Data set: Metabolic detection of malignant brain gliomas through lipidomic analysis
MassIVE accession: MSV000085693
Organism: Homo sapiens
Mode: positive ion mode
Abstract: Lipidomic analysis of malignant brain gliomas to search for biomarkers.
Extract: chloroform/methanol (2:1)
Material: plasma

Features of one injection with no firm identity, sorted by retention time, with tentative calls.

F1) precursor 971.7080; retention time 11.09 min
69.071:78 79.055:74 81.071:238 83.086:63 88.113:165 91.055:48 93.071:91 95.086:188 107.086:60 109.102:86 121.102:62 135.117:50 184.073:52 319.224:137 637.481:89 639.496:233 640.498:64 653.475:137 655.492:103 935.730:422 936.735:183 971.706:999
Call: By mass alone: 135.117 C10H15+, 121.102 C9H13+, 109.102 C8H13+, 107.086 C8H11+, 95.086 C7H11+, 93.071 C7H9+, 91.055 C7H7+, 88.113 C5H14N+, 83.086 C6H11+, 81.071 C6H9+, 79.055 C6H7+, 69.071 C5H9+. No confident formula. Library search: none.

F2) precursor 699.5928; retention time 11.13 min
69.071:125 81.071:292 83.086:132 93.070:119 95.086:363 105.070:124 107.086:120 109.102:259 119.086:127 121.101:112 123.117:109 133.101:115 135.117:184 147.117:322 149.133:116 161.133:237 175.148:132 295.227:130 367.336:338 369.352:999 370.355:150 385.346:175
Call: A weak lead: CE 18:1;O3, C45H78O5, [M+H]+.
Fragment ions: 69.071 C5H9+ | 81.071 C6H9+ | 83.086 C6H11+ | 93.070 C7H9+ | 95.086 C7H11+ | 105.070 C8H9+ | 107.086 C8H11+ | 109.102 C8H13+ | 119.086 C9H11+ | 121.101 C9H13+ | 123.117 C9H15+ | 133.101 C10H13+ | 135.117 C10H15+ | 147.117 C11H15+ | 149.133 C11H17+ | 161.133 C12H17+ | 175.148 C13H19+ | 295.227 C18H31O3+ | 367.336 C27H43+ | 369.352 C27H45+ | 385.346 C27H45O+

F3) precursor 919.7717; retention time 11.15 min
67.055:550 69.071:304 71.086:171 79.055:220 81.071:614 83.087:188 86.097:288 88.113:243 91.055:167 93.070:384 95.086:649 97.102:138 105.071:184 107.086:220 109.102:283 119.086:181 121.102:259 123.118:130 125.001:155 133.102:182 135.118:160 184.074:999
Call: By mass alone: 135.118 C10H15+, 133.102 C10H13+, 123.118 C9H15+, 121.102 C9H13+, 119.086 C9H11+, 109.102 C8H13+, 107.086 C8H11+, 105.071 C8H9+, 97.102 C7H13+, 95.086 C7H11+, 93.070 C7H9+, 91.055 C7H7+, 88.113 C5H14N+, 86.097 C5H12N+, 83.087 C6H11+, 81.071 C6H9+, 79.055 C6H7+, 71.086 C5H11+, 69.071 C5H9+, 67.055 C5H7+. Commonly read as 91.055 (benzyl or tropylium), though other structures fit. No confident formula. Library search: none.

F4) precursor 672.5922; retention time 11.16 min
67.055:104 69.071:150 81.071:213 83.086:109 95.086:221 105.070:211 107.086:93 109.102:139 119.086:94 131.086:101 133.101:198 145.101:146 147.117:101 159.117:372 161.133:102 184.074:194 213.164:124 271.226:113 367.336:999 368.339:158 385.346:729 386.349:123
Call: C43H78NO4+; most likely C43H74O4 as [M+NH4]+. No structure assigned.
Fragment ions: 67.055 C5H7+ | 69.071 C5H9+ | 81.071 C6H9+ | 83.086 C6H11+ | 95.086 C7H11+ | 105.070 C8H9+ | 107.086 C8H11+ | 109.102 C8H13+ | 119.086 C9H11+ | 131.086 C10H11+ | 133.101 C10H13+ | 145.101 C11H13+ | 147.117 C11H15+ | 159.117 C12H15+ | 161.133 C12H17+ | 213.164 C16H21+ | 271.226 C16H31O3+ | 367.336 C27H43+ | 385.346 C27H45O+

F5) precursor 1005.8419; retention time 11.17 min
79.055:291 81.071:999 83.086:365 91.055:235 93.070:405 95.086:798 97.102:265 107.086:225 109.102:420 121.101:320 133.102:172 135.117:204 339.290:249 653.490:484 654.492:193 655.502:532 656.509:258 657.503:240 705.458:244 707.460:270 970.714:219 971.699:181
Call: By mass alone: 135.117 C10H15+, 133.102 C10H13+, 121.101 C9H13+, 109.102 C8H13+, 107.086 C8H11+, 97.102 C7H13+, 95.086 C7H11+, 93.070 C7H9+, 91.055 C7H7+, 83.086 C6H11+, 81.071 C6H9+, 79.055 C6H7+. Commonly read as 91.055 (benzyl or tropylium), though other structures fit. No confident formula. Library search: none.

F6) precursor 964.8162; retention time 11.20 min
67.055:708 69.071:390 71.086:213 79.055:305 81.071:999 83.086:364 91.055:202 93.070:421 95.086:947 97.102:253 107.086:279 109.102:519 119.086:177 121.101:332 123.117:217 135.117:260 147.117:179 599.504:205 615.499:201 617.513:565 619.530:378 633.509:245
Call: Best ion formula, uncertain: C58H110NO9+.
Fragment ions: 67.055 C5H7+ | 69.071 C5H9+ | 71.086 C5H11+ | 79.055 C6H7+ | 81.071 C6H9+ | 83.086 C6H11+ | 91.055 C7H7+ | 93.070 C7H9+ | 95.086 C7H11+ | 97.102 C7H13+ | 107.086 C8H11+ | 109.102 C8H13+ | 119.086 C9H11+ | 121.101 C9H13+ | 123.117 C9H15+ | 135.117 C10H15+ | 147.117 C11H15+ | 617.513 C39H69O5+ | 619.530 C39H71O5+ | 633.509 C39H69O6+

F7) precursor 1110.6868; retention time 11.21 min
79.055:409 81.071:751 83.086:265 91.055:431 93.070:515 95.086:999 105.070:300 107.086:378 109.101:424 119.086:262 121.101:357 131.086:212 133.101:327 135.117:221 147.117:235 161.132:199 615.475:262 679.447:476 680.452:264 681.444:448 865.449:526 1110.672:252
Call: By mass alone: 161.132 C12H17+, 147.117 C11H15+, 135.117 C10H15+, 133.101 C10H13+, 131.086 C10H11+, 121.101 C9H13+, 119.086 C9H11+, 109.101 C8H13+, 107.086 C8H11+, 105.070 C8H9+, 95.086 C7H11+, 93.070 C7H9+, 91.055 C7H7+, 83.086 C6H11+, 81.071 C6H9+, 79.055 C6H7+. Commonly read as 91.055 (benzyl or tropylium), though other structures fit. No confident formula. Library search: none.

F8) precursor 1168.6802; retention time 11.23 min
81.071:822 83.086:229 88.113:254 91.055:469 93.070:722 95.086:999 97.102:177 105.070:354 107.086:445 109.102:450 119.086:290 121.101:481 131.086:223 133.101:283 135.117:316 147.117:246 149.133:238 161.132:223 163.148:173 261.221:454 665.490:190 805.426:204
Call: By mass alone: 163.148 C12H19+, 161.132 C12H17+, 149.133 C11H17+, 147.117 C11H15+, 135.117 C10H15+, 133.101 C10H13+, 131.086 C10H11+, 121.101 C9H13+, 119.086 C9H11+, 109.102 C8H13+, 107.086 C8H11+, 105.070 C8H9+, 97.102 C7H13+, 95.086 C7H11+, 93.070 C7H9+, 91.055 C7H7+, 88.113 C5H14N+, 83.086 C6H11+, 81.071 C6H9+. Commonly read as 91.055 (benzyl or tropylium), though other structures fit. No confident formula. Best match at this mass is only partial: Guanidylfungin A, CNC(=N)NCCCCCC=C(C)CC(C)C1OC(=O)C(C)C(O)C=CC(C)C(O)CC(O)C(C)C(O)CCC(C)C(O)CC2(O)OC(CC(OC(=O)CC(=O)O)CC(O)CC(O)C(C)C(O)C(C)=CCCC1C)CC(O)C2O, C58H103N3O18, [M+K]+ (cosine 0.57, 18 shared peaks).

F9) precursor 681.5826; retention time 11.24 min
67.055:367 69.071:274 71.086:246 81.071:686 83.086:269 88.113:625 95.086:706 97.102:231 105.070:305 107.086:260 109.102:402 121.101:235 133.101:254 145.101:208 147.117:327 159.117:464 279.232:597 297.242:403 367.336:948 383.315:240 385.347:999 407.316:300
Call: Best ion formula, uncertain: C45H77O4+.
Fragment ions: 67.055 C5H7+ | 69.071 C5H9+ | 71.086 C5H11+ | 81.071 C6H9+ | 83.086 C6H11+ | 95.086 C7H11+ | 97.102 C7H13+ | 105.070 C8H9+ | 107.086 C8H11+ | 109.102 C8H13+ | 121.101 C9H13+ | 133.101 C10H13+ | 145.101 C11H13+ | 147.117 C11H15+ | 159.117 C12H15+ | 279.232 C18H31O2+ | 297.242 C18H33O3+ | 367.336 C27H43+ | 383.315 C23H43O4+ | 385.347 C27H45O+ | 407.316 C25H43O4+

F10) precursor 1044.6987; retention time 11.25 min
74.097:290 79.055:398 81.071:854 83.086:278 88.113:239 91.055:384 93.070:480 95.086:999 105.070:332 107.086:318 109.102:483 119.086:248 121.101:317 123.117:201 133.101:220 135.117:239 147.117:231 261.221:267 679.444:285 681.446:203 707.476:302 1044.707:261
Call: By mass alone: 147.117 C11H15+, 135.117 C10H15+, 133.101 C10H13+, 123.117 C9H15+, 121.101 C9H13+, 119.086 C9H11+, 109.102 C8H13+, 107.086 C8H11+, 105.070 C8H9+, 95.086 C7H11+, 93.070 C7H9+, 91.055 C7H7+, 88.113 C5H14N+, 83.086 C6H11+, 81.071 C6H9+, 79.055 C6H7+, 74.097 C4H12N+. Commonly read as 91.055 (benzyl or tropylium), though other structures fit. No confident formula. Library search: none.

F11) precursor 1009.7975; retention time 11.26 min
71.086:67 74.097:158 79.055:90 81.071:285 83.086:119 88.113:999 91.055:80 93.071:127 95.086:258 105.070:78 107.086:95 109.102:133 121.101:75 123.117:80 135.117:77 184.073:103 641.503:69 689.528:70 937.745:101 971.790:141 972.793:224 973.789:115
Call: By mass alone: 135.117 C10H15+, 123.117 C9H15+, 121.101 C9H13+, 109.102 C8H13+, 107.086 C8H11+, 105.070 C8H9+, 95.086 C7H11+, 93.071 C7H9+, 91.055 C7H7+, 88.113 C5H14N+, 83.086 C6H11+, 81.071 C6H9+, 79.055 C6H7+, 74.097 C4H12N+, 71.086 C5H11+. No confident formula. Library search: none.

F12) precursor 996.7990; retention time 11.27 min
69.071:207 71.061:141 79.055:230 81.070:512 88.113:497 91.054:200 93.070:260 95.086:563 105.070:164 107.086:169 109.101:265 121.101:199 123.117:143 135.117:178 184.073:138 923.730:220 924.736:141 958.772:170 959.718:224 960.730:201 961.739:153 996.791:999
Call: By mass alone: 135.117 C10H15+, 123.117 C9H15+, 121.101 C9H13+, 109.101 C8H13+, 107.086 C8H11+, 105.070 C8H9+, 95.086 C7H11+, 93.070 C7H9+, 91.054 C7H7+, 88.113 C5H14N+, 81.070 C6H9+, 79.055 C6H7+, 71.061 C3H7N2+, 69.071 C5H9+. Commonly read as 91.054 (benzyl or tropylium), though other structures fit. No confident formula. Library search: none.

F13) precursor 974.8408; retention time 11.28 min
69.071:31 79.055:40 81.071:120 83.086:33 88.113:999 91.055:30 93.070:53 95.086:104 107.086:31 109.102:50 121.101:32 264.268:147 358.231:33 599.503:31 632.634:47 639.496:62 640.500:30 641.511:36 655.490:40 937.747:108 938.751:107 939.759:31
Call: By mass alone: 109.102 C8H13+, 95.086 C7H11+, 93.070 C7H9+, 88.113 C5H14N+, 81.071 C6H9+. No confident formula. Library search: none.

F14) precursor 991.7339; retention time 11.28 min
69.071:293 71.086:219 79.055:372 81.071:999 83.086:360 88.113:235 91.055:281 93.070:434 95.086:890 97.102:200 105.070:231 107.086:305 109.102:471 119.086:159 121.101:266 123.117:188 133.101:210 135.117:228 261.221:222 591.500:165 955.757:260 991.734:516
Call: By mass alone: 135.117 C10H15+, 133.101 C10H13+, 123.117 C9H15+, 121.101 C9H13+, 119.086 C9H11+, 109.102 C8H13+, 107.086 C8H11+, 105.070 C8H9+, 97.102 C7H13+, 95.086 C7H11+, 93.070 C7H9+, 91.055 C7H7+, 88.113 C5H14N+, 83.086 C6H11+, 81.071 C6H9+, 79.055 C6H7+, 71.086 C5H11+, 69.071 C5H9+. Commonly read as 91.055 (benzyl or tropylium), though other structures fit. No confident formula. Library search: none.

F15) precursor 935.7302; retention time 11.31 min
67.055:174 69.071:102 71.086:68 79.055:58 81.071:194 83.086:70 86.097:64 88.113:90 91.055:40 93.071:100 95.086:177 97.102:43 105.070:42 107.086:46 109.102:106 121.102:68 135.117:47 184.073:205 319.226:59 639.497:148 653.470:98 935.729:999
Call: By mass alone: 135.117 C10H15+, 121.102 C9H13+, 109.102 C8H13+, 107.086 C8H11+, 105.070 C8H9+, 97.102 C7H13+, 95.086 C7H11+, 93.071 C7H9+, 91.055 C7H7+, 88.113 C5H14N+, 86.097 C5H12N+, 83.086 C6H11+, 81.071 C6H9+, 79.055 C6H7+, 71.086 C5H11+, 69.071 C5H9+, 67.055 C5H7+. Commonly read as 91.055 (benzyl or tropylium), though other structures fit. No confident formula. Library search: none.

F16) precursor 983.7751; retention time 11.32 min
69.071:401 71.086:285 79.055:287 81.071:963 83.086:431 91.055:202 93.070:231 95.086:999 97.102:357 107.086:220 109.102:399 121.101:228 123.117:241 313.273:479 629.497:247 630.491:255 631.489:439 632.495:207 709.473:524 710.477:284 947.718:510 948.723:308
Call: By mass alone: 123.117 C9H15+, 121.101 C9H13+, 109.102 C8H13+, 107.086 C8H11+, 97.102 C7H13+, 95.086 C7H11+, 93.070 C7H9+, 91.055 C7H7+, 83.086 C6H11+, 81.071 C6H9+, 79.055 C6H7+, 71.086 C5H11+, 69.071 C5H9+. Commonly read as 91.055 (benzyl or tropylium), though other structures fit. No confident formula. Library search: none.

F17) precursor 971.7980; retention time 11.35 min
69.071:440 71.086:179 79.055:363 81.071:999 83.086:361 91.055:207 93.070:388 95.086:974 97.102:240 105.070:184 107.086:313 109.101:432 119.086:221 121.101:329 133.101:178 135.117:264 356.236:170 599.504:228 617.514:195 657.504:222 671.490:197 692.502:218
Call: By mass alone: 135.117 C10H15+, 133.101 C10H13+, 121.101 C9H13+, 119.086 C9H11+, 109.101 C8H13+, 107.086 C8H11+, 105.070 C8H9+, 97.102 C7H13+, 95.086 C7H11+, 93.070 C7H9+, 91.055 C7H7+, 83.086 C6H11+, 81.071 C6H9+, 79.055 C6H7+, 71.086 C5H11+, 69.071 C5H9+. Commonly read as 91.055 (benzyl or tropylium), though other structures fit. No confident formula. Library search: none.

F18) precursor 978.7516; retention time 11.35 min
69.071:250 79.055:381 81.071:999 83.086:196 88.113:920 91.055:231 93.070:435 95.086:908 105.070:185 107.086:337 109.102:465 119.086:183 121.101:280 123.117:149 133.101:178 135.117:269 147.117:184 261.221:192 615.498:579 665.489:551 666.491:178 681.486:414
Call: By mass alone: 147.117 C11H15+, 135.117 C10H15+, 133.101 C10H13+, 123.117 C9H15+, 121.101 C9H13+, 119.086 C9H11+, 109.102 C8H13+, 107.086 C8H11+, 105.070 C8H9+, 95.086 C7H11+, 93.070 C7H9+, 91.055 C7H7+, 88.113 C5H14N+, 83.086 C6H11+, 81.071 C6H9+, 79.055 C6H7+, 69.071 C5H9+. Commonly read as 91.055 (benzyl or tropylium), though other structures fit. No confident formula. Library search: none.

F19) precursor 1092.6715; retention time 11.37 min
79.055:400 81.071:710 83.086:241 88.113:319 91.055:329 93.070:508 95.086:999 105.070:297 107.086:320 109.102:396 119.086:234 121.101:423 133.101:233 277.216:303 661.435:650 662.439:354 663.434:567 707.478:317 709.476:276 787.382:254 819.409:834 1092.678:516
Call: By mass alone: 133.101 C10H13+, 121.101 C9H13+, 119.086 C9H11+, 109.102 C8H13+, 107.086 C8H11+, 105.070 C8H9+, 95.086 C7H11+, 93.070 C7H9+, 91.055 C7H7+, 88.113 C5H14N+, 83.086 C6H11+, 81.071 C6H9+, 79.055 C6H7+. Commonly read as 91.055 (benzyl or tropylium), though other structures fit. No confident formula. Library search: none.

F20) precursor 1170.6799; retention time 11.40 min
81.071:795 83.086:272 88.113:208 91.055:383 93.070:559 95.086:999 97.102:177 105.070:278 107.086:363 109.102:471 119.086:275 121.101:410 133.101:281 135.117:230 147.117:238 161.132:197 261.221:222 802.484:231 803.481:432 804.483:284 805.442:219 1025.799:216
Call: By mass alone: 161.132 C12H17+, 147.117 C11H15+, 135.117 C10H15+, 133.101 C10H13+, 121.101 C9H13+, 119.086 C9H11+, 109.102 C8H13+, 107.086 C8H11+, 105.070 C8H9+, 97.102 C7H13+, 95.086 C7H11+, 93.070 C7H9+, 91.055 C7H7+, 88.113 C5H14N+, 83.086 C6H11+, 81.071 C6H9+. Commonly read as 91.055 (benzyl or tropylium), though other structures fit. No confident formula. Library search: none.

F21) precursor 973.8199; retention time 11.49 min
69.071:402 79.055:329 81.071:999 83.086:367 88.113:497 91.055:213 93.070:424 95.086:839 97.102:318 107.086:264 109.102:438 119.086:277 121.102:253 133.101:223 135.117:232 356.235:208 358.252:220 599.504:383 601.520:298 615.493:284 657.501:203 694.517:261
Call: By mass alone: 135.117 C10H15+, 133.101 C10H13+, 121.102 C9H13+, 119.086 C9H11+, 109.102 C8H13+, 107.086 C8H11+, 97.102 C7H13+, 95.086 C7H11+, 93.070 C7H9+, 91.055 C7H7+, 88.113 C5H14N+, 83.086 C6H11+, 81.071 C6H9+, 79.055 C6H7+, 69.071 C5H9+. Commonly read as 91.055 (benzyl or tropylium), though other structures fit. No confident formula. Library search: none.

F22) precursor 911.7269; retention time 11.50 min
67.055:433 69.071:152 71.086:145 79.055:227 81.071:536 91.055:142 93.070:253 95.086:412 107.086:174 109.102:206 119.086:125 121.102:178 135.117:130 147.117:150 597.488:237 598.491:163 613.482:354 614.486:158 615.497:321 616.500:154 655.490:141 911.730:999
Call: Best ion formula, uncertain: C55H100NaO8+.
Fragment ions: 67.055 C5H7+ | 69.071 C5H9+ | 71.086 C5H11+ | 79.055 C6H7+ | 81.071 C6H9+ | 91.055 C7H7+ | 93.070 C7H9+ | 95.086 C7H11+ | 107.086 C8H11+ | 109.102 C8H13+ | 119.086 C9H11+ | 121.102 C9H13+ | 135.117 C10H15+ | 147.117 C11H15+ | 598.491 C37H67NaO4+• | 655.490 C39H68NaO6+ | 911.730 C55H100NaO8+ precursor
